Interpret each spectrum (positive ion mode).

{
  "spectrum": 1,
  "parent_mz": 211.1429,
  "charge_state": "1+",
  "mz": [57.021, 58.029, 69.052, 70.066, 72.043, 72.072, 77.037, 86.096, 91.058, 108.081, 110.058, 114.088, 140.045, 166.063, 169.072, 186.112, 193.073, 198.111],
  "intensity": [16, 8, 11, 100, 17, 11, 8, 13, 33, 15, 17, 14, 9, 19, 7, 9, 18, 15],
  "assignment": ["", "C2H4NO+", "", "C4H8N+", "C3H6NO+", "", "", "C5H12N+", "", "C7H10N+", "C6H8NO+", "", "", "", "", "", "", ""]
}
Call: Tentatively Cyclo(proline-leucine), CC(C)CC1NC(=O)C2CCCN2C1=O or a related isomer (C11H18N2O2, [M+H]+). Confidence 0.56. Retention 1.2 min.
Ranked candidates for C11H18N2O2 [M+H]+: Cyclo(proline-leucine), CC(C)CC1NC(=O)C2CCCN2C1=O: 56% | none of these: 44%

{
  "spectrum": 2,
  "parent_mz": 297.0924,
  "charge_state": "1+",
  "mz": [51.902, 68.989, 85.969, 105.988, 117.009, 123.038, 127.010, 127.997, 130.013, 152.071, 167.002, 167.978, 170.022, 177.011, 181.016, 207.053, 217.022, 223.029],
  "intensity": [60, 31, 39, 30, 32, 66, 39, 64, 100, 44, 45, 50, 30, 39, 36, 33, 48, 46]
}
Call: Not annotated. Retention 1.4 min.

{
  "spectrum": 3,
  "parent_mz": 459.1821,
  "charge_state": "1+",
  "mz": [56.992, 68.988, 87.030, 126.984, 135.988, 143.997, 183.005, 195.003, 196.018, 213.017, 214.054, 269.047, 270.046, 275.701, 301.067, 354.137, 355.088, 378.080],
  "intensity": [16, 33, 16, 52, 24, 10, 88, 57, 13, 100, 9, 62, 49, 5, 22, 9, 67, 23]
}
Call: The ion is C19H32NaO11+. A better scan would help confirm this. Retention 1.4 min.

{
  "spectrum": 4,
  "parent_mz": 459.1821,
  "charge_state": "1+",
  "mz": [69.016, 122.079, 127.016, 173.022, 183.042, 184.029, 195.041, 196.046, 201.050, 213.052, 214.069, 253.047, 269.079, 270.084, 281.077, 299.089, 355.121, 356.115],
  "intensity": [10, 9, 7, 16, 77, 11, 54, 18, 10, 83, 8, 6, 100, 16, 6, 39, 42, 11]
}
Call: Ion C19H32NaO11+, likely [M+Na]+ of C19H32O11; structure open. Class: Carboxylic acids and derivatives. A better scan would help confirm this. Confidence 0.92. Retention 1.4 min.
Ranked candidates for C19H32O11 [M+Na]+: CC(O)CC(=O)OC(C)CC(=O)OC(C)CC(=O)OC(C)CC(=O)OCC(O)CO: 35% | none of these: 65%

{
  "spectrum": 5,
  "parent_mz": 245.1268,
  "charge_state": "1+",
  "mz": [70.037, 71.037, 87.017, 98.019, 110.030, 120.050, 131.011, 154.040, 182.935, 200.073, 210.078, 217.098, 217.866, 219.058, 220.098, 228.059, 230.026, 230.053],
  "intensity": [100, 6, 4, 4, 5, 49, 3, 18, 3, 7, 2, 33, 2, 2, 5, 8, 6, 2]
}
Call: Ion formula probably C14H17N2O2+. A better scan would help confirm this. Retention 1.3 min.

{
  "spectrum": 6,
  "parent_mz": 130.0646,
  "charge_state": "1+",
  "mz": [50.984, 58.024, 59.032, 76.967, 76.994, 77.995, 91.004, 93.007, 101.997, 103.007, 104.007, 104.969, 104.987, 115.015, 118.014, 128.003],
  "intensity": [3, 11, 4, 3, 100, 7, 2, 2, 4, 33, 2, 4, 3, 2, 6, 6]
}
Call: The ion is C9H8N+. A better scan would help confirm this. Some main peaks are unassigned, so the spectrum may be mixed. Retention 1.3 min.

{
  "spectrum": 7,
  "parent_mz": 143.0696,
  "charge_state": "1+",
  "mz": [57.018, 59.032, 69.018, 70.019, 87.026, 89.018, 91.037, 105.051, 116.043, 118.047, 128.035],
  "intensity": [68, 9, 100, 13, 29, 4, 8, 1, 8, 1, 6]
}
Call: Ion formula probably C7H11O3+. A better scan would help confirm this. Some main peaks are unassigned, so the spectrum may be mixed. Retention 1.4 min.

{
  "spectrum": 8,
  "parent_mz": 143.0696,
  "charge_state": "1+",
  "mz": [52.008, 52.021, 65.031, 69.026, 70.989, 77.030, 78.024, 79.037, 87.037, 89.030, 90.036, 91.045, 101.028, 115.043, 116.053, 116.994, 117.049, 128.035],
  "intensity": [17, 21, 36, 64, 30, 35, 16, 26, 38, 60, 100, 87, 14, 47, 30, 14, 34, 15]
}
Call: The ion is C7H11O3+. A better scan would help confirm this. Some main peaks are unassigned, so the spectrum may be mixed. Retention 1.2 min.

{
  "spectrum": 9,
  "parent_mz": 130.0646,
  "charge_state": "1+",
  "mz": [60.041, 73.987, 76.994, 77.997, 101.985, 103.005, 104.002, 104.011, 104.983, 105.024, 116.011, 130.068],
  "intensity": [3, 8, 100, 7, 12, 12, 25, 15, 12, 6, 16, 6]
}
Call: The ion is C9H8N+. A better scan would help confirm this. Retention 1.3 min.

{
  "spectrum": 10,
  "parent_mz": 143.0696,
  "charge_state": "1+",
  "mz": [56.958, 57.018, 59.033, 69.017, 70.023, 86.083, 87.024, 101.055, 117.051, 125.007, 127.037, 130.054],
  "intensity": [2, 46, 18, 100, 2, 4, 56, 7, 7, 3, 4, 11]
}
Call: Ion formula probably C7H11O3+. A better scan would help confirm this. Some main peaks are unassigned, so the spectrum may be mixed. Retention 1.4 min.

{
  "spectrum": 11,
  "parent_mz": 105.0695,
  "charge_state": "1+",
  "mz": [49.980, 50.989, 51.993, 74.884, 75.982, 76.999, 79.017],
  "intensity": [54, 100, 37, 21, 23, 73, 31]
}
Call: Ion formula probably C8H9+. Some main peaks are unassigned, so the spectrum may be mixed. Retention 1.5 min.

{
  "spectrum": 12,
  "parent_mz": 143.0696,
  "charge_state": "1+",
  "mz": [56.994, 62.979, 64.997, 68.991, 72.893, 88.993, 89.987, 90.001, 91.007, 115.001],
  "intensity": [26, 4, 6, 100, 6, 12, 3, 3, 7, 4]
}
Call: Ion formula probably C7H11O3+. A better scan would help confirm this. Some main peaks are unassigned, so the spectrum may be mixed. Retention 1.4 min.

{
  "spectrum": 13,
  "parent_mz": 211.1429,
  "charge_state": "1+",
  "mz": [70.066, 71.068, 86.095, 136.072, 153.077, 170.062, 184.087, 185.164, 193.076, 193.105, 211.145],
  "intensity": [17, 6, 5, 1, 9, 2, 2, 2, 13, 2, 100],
  "assignment": ["C4H8N+", "", "C5H12N+", "", "", "", "", "", "", "", "C11H19N2O2+ (precursor)"]
}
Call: Ion formula probably C11H19N2O2+. Confidence 0.78. Retention 1.2 min.
Ranked candidates: Pro-ile, CCC(C)C(NC(=O)C1CCCN1)C(=O)O as [M+H-H2O]+: 30% | Cyclo(proline-leucine), CC(C)CC1NC(=O)C2CCCN2C1=O as [M+H]+: 4% | none of these: 66%

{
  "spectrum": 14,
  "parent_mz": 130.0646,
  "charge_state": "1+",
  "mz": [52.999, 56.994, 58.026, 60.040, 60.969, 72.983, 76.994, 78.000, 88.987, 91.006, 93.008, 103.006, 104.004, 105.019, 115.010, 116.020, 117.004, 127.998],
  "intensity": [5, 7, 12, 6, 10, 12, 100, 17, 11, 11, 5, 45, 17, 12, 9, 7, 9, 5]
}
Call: Ion formula probably C9H8N+. A better scan would help confirm this. Some main peaks are unassigned, so the spectrum may be mixed. Retention 1.5 min.

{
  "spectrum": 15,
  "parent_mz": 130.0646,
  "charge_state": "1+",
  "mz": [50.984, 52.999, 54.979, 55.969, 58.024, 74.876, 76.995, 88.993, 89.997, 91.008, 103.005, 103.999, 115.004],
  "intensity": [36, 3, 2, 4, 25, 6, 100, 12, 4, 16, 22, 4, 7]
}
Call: Ion formula probably C9H8N+. A better scan would help confirm this. Some main peaks are unassigned, so the spectrum may be mixed. Retention 1.5 min.

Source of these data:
Sample origin: Antarctic bacteria
Acquired on: Agilent QTOF
Project: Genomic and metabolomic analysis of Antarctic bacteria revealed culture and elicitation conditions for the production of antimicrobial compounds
Keywords: Metabolome, Antarctic, Bacteria
